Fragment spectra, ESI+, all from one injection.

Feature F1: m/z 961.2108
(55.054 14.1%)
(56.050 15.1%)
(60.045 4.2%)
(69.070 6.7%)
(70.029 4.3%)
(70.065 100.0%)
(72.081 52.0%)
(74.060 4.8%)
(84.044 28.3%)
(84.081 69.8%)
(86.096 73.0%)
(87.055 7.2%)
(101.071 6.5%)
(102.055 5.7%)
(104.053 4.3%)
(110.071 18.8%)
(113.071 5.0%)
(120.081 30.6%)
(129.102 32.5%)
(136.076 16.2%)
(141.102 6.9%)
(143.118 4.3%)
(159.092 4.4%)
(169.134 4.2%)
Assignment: By mass alone: 141.102 C7H13N2O+, 113.071 C5H9N2O+, 110.071 C5H8N3+, 102.055 C4H8NO2+, 101.071 C4H9N2O+, 87.055 C3H7N2O+, 86.096 C5H12N+, 84.081 C5H10N+, 84.044 C4H6NO+, 72.081 C4H10N+, 70.065 C4H8N+, 69.070 C5H9+, 56.050 C3H6N+, 55.054 C4H7+. Possible markers: 110.071 (histidine immonium), 86.096 (leucine or isoleucine immonium), 84.081 (lysine or pipecolate immonium). No formula scored well. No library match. tR 4.9 min.

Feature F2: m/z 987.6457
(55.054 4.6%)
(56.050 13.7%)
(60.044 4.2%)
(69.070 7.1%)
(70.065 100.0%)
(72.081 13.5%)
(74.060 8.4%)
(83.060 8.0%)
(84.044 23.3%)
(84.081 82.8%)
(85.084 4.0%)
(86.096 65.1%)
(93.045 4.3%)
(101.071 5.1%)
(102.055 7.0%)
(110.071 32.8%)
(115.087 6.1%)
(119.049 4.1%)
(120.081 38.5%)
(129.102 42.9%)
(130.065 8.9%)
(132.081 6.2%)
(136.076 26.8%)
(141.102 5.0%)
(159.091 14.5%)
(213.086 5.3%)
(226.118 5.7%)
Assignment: By mass alone: 159.091 C10H11N2+, 141.102 C7H13N2O+, 132.081 C9H10N+, 130.065 C9H8N+, 115.087 C5H11N2O+, 110.071 C5H8N3+, 102.055 C4H8NO2+, 101.071 C4H9N2O+, 86.096 C5H12N+, 84.081 C5H10N+, 84.044 C4H6NO+, 83.060 C4H7N2+, 74.060 C3H8NO+, 72.081 C4H10N+, 70.065 C4H8N+, 69.070 C5H9+, 56.050 C3H6N+. Possible markers: 110.071 (histidine immonium), 86.096 (leucine or isoleucine immonium), 84.081 (lysine or pipecolate immonium). No formula scored well. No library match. tR 4.9 min.

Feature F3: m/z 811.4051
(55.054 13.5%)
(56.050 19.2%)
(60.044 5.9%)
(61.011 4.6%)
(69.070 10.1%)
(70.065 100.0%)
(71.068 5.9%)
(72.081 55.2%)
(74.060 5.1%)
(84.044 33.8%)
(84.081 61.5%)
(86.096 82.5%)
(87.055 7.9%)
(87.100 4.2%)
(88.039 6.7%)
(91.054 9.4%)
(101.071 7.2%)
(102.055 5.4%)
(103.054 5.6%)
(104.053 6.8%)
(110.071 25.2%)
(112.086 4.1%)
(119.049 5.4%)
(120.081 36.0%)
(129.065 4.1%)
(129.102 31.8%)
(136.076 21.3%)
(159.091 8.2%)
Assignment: By mass alone: 159.091 C10H11N2+, 110.071 C5H8N3+, 103.054 C8H7+, 102.055 C4H8NO2+, 101.071 C4H9N2O+, 91.054 C7H7+, 88.039 C3H6NO2+, 87.055 C3H7N2O+, 86.096 C5H12N+, 84.081 C5H10N+, 84.044 C4H6NO+, 74.060 C3H8NO+, 72.081 C4H10N+, 70.065 C4H8N+, 69.070 C5H9+, 60.044 C2H6NO+, 56.050 C3H6N+, 55.054 C4H7+. Possible markers: 110.071 (histidine immonium), 86.096 (leucine or isoleucine immonium), 84.081 (lysine or pipecolate immonium). No formula scored well. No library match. tR 4.9 min.

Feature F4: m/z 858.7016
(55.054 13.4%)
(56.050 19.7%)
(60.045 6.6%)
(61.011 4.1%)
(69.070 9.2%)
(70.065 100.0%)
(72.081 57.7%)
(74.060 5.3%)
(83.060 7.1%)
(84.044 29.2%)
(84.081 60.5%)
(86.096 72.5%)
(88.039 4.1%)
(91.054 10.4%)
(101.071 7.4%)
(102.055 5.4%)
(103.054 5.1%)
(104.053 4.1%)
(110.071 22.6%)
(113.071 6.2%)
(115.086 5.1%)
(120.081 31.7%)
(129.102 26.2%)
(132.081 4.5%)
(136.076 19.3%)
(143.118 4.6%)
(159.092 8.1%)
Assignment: By mass alone: 159.092 C10H11N2+, 115.086 C5H11N2O+, 113.071 C5H9N2O+, 110.071 C5H8N3+, 103.054 C8H7+, 102.055 C4H8NO2+, 101.071 C4H9N2O+, 91.054 C7H7+, 86.096 C5H12N+, 84.081 C5H10N+, 84.044 C4H6NO+, 83.060 C4H7N2+, 74.060 C3H8NO+, 72.081 C4H10N+, 70.065 C4H8N+, 69.070 C5H9+, 60.045 C2H6NO+, 56.050 C3H6N+, 55.054 C4H7+. Possible markers: 110.071 (histidine immonium), 86.096 (leucine or isoleucine immonium), 84.081 (lysine or pipecolate immonium). No formula scored well. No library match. tR 4.9 min.

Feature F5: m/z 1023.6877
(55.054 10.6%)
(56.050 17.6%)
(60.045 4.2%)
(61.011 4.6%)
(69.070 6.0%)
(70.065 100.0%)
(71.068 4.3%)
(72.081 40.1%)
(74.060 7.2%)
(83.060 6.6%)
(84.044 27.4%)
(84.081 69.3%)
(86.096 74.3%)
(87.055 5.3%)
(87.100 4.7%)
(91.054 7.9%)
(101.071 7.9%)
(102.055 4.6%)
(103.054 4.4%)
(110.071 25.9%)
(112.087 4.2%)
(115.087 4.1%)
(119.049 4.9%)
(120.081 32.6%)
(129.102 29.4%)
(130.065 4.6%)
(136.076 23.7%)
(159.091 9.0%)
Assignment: By mass alone: 159.091 C10H11N2+, 110.071 C5H8N3+, 101.071 C4H9N2O+, 91.054 C7H7+, 87.055 C3H7N2O+, 86.096 C5H12N+, 84.081 C5H10N+, 84.044 C4H6NO+, 83.060 C4H7N2+, 74.060 C3H8NO+, 72.081 C4H10N+, 70.065 C4H8N+, 69.070 C5H9+, 56.050 C3H6N+, 55.054 C4H7+. Possible markers: 110.071 (histidine immonium), 86.096 (leucine or isoleucine immonium), 84.081 (lysine or pipecolate immonium). No formula scored well. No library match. tR 4.9 min.

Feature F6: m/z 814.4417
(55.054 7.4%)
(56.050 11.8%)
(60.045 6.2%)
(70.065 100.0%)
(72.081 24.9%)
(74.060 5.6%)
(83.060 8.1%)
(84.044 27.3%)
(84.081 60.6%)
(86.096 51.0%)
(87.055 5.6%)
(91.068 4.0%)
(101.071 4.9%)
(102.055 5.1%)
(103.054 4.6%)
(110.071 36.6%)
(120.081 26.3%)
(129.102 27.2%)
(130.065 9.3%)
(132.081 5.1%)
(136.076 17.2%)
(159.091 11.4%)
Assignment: By mass alone: 159.091 C10H11N2+, 132.081 C9H10N+, 130.065 C9H8N+, 110.071 C5H8N3+, 102.055 C4H8NO2+, 87.055 C3H7N2O+, 86.096 C5H12N+, 84.081 C5H10N+, 84.044 C4H6NO+, 83.060 C4H7N2+, 74.060 C3H8NO+, 72.081 C4H10N+, 70.065 C4H8N+, 60.045 C2H6NO+, 56.050 C3H6N+, 55.054 C4H7+. Possible markers: 110.071 (histidine immonium), 86.096 (leucine or isoleucine immonium), 84.081 (lysine or pipecolate immonium). No formula scored well. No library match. tR 5.0 min.

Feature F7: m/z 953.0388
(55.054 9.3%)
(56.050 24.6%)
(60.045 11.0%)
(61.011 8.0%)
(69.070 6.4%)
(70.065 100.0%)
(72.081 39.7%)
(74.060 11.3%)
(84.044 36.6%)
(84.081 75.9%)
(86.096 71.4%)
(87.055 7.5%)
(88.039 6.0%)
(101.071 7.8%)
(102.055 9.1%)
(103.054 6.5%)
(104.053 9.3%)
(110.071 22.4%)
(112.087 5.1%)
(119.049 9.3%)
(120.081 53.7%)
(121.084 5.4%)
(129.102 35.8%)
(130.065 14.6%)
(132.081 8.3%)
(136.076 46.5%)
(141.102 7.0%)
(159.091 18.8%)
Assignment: By mass alone: 159.091 C10H11N2+, 141.102 C7H13N2O+, 132.081 C9H10N+, 130.065 C9H8N+, 112.087 C5H10N3+, 110.071 C5H8N3+, 103.054 C8H7+, 102.055 C4H8NO2+, 101.071 C4H9N2O+, 88.039 C3H6NO2+, 87.055 C3H7N2O+, 86.096 C5H12N+, 84.081 C5H10N+, 84.044 C4H6NO+, 74.060 C3H8NO+, 72.081 C4H10N+, 70.065 C4H8N+, 69.070 C5H9+, 60.045 C2H6NO+, 56.050 C3H6N+, 55.054 C4H7+. Possible markers: 159.091 (tryptophan immonium), 110.071 (histidine immonium), 86.096 (leucine or isoleucine immonium). No formula scored well. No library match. tR 5.0 min.

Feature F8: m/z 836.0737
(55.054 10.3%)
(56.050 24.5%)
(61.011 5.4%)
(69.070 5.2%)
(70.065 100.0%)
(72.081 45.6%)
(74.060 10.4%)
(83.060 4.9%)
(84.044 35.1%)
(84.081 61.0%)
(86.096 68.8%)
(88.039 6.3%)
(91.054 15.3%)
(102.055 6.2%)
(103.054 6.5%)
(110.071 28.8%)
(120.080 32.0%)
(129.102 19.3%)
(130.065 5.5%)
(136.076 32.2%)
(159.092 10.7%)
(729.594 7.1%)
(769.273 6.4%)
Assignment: By mass alone: 159.092 C10H11N2+, 130.065 C9H8N+, 110.071 C5H8N3+, 103.054 C8H7+, 102.055 C4H8NO2+, 91.054 C7H7+, 88.039 C3H6NO2+, 86.096 C5H12N+, 84.081 C5H10N+, 84.044 C4H6NO+, 74.060 C3H8NO+, 72.081 C4H10N+, 70.065 C4H8N+, 69.070 C5H9+, 56.050 C3H6N+, 55.054 C4H7+. Possible markers: 110.071 (histidine immonium), 91.054 (benzyl or tropylium), 86.096 (leucine or isoleucine immonium). No formula scored well. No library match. tR 5.0 min.

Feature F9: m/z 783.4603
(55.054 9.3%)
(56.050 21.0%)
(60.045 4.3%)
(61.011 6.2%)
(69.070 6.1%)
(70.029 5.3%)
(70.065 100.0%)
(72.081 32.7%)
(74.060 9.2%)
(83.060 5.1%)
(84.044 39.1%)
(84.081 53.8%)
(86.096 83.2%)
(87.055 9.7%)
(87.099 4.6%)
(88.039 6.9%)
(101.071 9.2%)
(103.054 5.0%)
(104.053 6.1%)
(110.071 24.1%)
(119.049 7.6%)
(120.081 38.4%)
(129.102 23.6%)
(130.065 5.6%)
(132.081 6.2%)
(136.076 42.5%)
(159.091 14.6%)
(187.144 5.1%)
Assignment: By mass alone: 159.091 C10H11N2+, 132.081 C9H10N+, 130.065 C9H8N+, 110.071 C5H8N3+, 103.054 C8H7+, 101.071 C4H9N2O+, 88.039 C3H6NO2+, 87.055 C3H7N2O+, 86.096 C5H12N+, 84.081 C5H10N+, 84.044 C4H6NO+, 83.060 C4H7N2+, 74.060 C3H8NO+, 72.081 C4H10N+, 70.065 C4H8N+, 70.029 C3H4NO+, 69.070 C5H9+, 56.050 C3H6N+, 55.054 C4H7+. Possible markers: 110.071 (histidine immonium), 86.096 (leucine or isoleucine immonium), 84.081 (lysine or pipecolate immonium). No formula scored well. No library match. tR 5.0 min.

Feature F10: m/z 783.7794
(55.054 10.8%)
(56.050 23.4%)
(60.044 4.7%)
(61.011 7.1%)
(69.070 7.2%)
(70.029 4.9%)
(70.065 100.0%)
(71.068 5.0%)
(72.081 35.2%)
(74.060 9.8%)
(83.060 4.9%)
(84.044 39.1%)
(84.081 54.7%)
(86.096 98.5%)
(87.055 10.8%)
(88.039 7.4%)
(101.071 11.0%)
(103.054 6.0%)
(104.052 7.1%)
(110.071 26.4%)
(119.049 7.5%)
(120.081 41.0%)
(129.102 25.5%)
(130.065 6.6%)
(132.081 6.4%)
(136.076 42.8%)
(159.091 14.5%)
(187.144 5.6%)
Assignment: By mass alone: 159.091 C10H11N2+, 132.081 C9H10N+, 130.065 C9H8N+, 110.071 C5H8N3+, 103.054 C8H7+, 101.071 C4H9N2O+, 88.039 C3H6NO2+, 87.055 C3H7N2O+, 86.096 C5H12N+, 84.081 C5H10N+, 84.044 C4H6NO+, 74.060 C3H8NO+, 72.081 C4H10N+, 70.065 C4H8N+, 69.070 C5H9+, 56.050 C3H6N+, 55.054 C4H7+. Possible markers: 110.071 (histidine immonium), 86.096 (leucine or isoleucine immonium), 84.081 (lysine or pipecolate immonium). No formula scored well. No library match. tR 5.0 min.

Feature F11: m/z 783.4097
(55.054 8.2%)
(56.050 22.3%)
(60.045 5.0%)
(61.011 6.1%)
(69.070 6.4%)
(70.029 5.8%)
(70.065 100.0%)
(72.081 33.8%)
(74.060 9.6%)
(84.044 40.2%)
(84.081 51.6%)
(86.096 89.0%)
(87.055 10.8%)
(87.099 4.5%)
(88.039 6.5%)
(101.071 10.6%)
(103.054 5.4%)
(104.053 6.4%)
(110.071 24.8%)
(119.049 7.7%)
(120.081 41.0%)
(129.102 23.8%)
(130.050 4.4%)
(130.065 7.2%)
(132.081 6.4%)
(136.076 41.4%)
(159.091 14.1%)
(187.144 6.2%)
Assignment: By mass alone: 159.091 C10H11N2+, 132.081 C9H10N+, 130.065 C9H8N+, 110.071 C5H8N3+, 103.054 C8H7+, 101.071 C4H9N2O+, 88.039 C3H6NO2+, 87.055 C3H7N2O+, 86.096 C5H12N+, 84.081 C5H10N+, 84.044 C4H6NO+, 74.060 C3H8NO+, 72.081 C4H10N+, 70.065 C4H8N+, 70.029 C3H4NO+, 69.070 C5H9+, 60.045 C2H6NO+, 56.050 C3H6N+, 55.054 C4H7+. Possible markers: 110.071 (histidine immonium), 86.096 (leucine or isoleucine immonium), 84.081 (lysine or pipecolate immonium). No formula scored well. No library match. tR 5.0 min.

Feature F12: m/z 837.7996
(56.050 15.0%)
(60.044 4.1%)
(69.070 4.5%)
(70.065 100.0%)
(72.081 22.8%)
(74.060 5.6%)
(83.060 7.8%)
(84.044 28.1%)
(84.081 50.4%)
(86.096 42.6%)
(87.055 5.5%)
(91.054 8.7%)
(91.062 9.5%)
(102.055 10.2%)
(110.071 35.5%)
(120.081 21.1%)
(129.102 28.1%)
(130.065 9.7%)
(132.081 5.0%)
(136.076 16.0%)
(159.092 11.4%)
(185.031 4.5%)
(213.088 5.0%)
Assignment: By mass alone: 159.092 C10H11N2+, 130.065 C9H8N+, 110.071 C5H8N3+, 102.055 C4H8NO2+, 91.054 C7H7+, 87.055 C3H7N2O+, 86.096 C5H12N+, 84.081 C5H10N+, 84.044 C4H6NO+, 83.060 C4H7N2+, 74.060 C3H8NO+, 72.081 C4H10N+, 70.065 C4H8N+, 56.050 C3H6N+. Possible markers: 110.071 (histidine immonium), 86.096 (leucine or isoleucine immonium), 84.081 (lysine or pipecolate immonium). No formula scored well. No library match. tR 5.0 min.

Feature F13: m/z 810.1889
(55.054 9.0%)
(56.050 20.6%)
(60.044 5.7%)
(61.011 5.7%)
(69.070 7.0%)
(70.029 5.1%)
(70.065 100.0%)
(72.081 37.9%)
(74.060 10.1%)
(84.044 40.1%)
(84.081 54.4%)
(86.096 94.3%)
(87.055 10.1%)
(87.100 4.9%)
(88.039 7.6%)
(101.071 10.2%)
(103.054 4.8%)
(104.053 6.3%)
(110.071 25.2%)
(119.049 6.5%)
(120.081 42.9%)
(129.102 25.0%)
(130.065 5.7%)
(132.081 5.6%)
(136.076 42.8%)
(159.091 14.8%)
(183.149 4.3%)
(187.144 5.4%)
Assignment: By mass alone: 159.091 C10H11N2+, 132.081 C9H10N+, 130.065 C9H8N+, 110.071 C5H8N3+, 101.071 C4H9N2O+, 88.039 C3H6NO2+, 87.055 C3H7N2O+, 86.096 C5H12N+, 84.081 C5H10N+, 84.044 C4H6NO+, 74.060 C3H8NO+, 72.081 C4H10N+, 70.065 C4H8N+, 70.029 C3H4NO+, 69.070 C5H9+, 60.044 C2H6NO+, 56.050 C3H6N+, 55.054 C4H7+. Possible markers: 110.071 (histidine immonium), 86.096 (leucine or isoleucine immonium), 84.081 (lysine or pipecolate immonium). No formula scored well. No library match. tR 5.1 min.

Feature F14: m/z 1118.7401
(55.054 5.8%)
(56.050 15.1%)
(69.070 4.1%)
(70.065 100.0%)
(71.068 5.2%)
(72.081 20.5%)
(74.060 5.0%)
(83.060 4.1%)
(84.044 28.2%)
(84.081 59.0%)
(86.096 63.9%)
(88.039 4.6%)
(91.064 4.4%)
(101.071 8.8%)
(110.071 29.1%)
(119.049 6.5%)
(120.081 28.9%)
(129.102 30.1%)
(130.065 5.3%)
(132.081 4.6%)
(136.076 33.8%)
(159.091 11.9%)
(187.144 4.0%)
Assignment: By mass alone: 159.091 C10H11N2+, 130.065 C9H8N+, 110.071 C5H8N3+, 101.071 C4H9N2O+, 86.096 C5H12N+, 84.081 C5H10N+, 84.044 C4H6NO+, 72.081 C4H10N+, 70.065 C4H8N+, 56.050 C3H6N+, 55.054 C4H7+. Possible markers: 110.071 (histidine immonium), 86.096 (leucine or isoleucine immonium), 84.081 (lysine or pipecolate immonium). No formula scored well. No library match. tR 5.1 min.

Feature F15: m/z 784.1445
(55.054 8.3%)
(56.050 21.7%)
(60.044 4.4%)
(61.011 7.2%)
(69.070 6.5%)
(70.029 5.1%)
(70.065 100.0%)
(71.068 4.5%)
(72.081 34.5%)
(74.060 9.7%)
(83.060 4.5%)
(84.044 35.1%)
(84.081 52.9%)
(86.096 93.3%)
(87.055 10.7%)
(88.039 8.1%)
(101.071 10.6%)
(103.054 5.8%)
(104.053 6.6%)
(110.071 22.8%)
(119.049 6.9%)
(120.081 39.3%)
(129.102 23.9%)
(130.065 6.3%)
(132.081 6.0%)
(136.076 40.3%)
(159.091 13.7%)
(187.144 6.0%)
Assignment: By mass alone: 159.091 C10H11N2+, 132.081 C9H10N+, 130.065 C9H8N+, 110.071 C5H8N3+, 103.054 C8H7+, 101.071 C4H9N2O+, 88.039 C3H6NO2+, 87.055 C3H7N2O+, 86.096 C5H12N+, 84.081 C5H10N+, 84.044 C4H6NO+, 74.060 C3H8NO+, 72.081 C4H10N+, 70.065 C4H8N+, 70.029 C3H4NO+, 69.070 C5H9+, 56.050 C3H6N+, 55.054 C4H7+. Possible markers: 110.071 (histidine immonium), 86.096 (leucine or isoleucine immonium), 84.081 (lysine or pipecolate immonium). No formula scored well. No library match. tR 5.1 min.

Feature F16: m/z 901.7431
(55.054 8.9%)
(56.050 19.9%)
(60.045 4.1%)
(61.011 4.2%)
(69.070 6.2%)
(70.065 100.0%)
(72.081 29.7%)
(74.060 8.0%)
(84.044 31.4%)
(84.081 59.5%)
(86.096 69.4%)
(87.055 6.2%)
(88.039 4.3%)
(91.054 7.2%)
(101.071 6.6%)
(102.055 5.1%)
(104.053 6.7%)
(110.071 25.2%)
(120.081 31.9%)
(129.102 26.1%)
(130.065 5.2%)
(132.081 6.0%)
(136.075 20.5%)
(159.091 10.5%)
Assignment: By mass alone: 159.091 C10H11N2+, 132.081 C9H10N+, 130.065 C9H8N+, 110.071 C5H8N3+, 102.055 C4H8NO2+, 101.071 C4H9N2O+, 91.054 C7H7+, 87.055 C3H7N2O+, 86.096 C5H12N+, 84.081 C5H10N+, 84.044 C4H6NO+, 74.060 C3H8NO+, 72.081 C4H10N+, 70.065 C4H8N+, 69.070 C5H9+, 56.050 C3H6N+, 55.054 C4H7+. Possible markers: 110.071 (histidine immonium), 86.096 (leucine or isoleucine immonium), 84.081 (lysine or pipecolate immonium). No formula scored well. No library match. tR 5.1 min.

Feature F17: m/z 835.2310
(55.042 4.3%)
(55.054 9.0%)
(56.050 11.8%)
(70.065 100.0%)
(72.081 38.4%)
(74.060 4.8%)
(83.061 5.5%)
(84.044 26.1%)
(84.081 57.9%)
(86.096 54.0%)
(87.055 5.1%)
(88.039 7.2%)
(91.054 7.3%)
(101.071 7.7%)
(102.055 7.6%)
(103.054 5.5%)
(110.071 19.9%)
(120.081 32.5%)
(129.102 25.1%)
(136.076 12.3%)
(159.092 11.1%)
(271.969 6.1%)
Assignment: By mass alone: 159.092 C10H11N2+, 110.071 C5H8N3+, 103.054 C8H7+, 102.055 C4H8NO2+, 101.071 C4H9N2O+, 91.054 C7H7+, 88.039 C3H6NO2+, 87.055 C3H7N2O+, 86.096 C5H12N+, 84.081 C5H10N+, 84.044 C4H6NO+, 83.061 C4H7N2+, 72.081 C4H10N+, 70.065 C4H8N+, 56.050 C3H6N+, 55.054 C4H7+. Possible markers: 110.071 (histidine immonium), 86.096 (leucine or isoleucine immonium), 84.081 (lysine or pipecolate immonium). No formula scored well. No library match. tR 5.1 min.

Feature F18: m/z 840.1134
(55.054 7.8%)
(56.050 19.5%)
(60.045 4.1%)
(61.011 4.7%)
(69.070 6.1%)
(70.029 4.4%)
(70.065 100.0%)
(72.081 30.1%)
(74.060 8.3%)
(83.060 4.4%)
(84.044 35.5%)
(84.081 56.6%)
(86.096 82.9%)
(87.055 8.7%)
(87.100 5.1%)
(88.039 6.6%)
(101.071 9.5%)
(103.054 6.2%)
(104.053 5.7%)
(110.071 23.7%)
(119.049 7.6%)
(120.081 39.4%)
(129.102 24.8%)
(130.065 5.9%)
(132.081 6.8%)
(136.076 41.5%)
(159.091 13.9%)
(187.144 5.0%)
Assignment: By mass alone: 159.091 C10H11N2+, 132.081 C9H10N+, 130.065 C9H8N+, 110.071 C5H8N3+, 103.054 C8H7+, 101.071 C4H9N2O+, 88.039 C3H6NO2+, 87.055 C3H7N2O+, 86.096 C5H12N+, 84.081 C5H10N+, 84.044 C4H6NO+, 74.060 C3H8NO+, 72.081 C4H10N+, 70.065 C4H8N+, 69.070 C5H9+, 56.050 C3H6N+, 55.054 C4H7+. Possible markers: 110.071 (histidine immonium), 86.096 (leucine or isoleucine immonium), 84.081 (lysine or pipecolate immonium). No formula scored well. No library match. tR 5.1 min.

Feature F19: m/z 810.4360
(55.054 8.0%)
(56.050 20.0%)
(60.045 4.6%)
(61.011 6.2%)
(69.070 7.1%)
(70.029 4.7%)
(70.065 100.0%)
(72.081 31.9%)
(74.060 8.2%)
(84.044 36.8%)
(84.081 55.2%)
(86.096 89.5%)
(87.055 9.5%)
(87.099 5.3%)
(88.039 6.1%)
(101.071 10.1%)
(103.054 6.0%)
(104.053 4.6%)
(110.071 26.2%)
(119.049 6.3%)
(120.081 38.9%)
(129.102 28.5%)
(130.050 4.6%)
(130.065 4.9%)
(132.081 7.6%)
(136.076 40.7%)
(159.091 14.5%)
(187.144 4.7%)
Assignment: By mass alone: 159.091 C10H11N2+, 132.081 C9H10N+, 110.071 C5H8N3+, 103.054 C8H7+, 101.071 C4H9N2O+, 88.039 C3H6NO2+, 87.055 C3H7N2O+, 86.096 C5H12N+, 84.081 C5H10N+, 84.044 C4H6NO+, 74.060 C3H8NO+, 72.081 C4H10N+, 70.065 C4H8N+, 69.070 C5H9+, 56.050 C3H6N+, 55.054 C4H7+. Possible markers: 110.071 (histidine immonium), 86.096 (leucine or isoleucine immonium), 84.081 (lysine or pipecolate immonium). No formula scored well. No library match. tR 5.1 min.

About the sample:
Organism: Mus musculus
Acquired on: Q Exactive
This injection: extract: 70% methanol; material: liver; genotype: wild type
Data set: BAAT knockout mouse metabolome
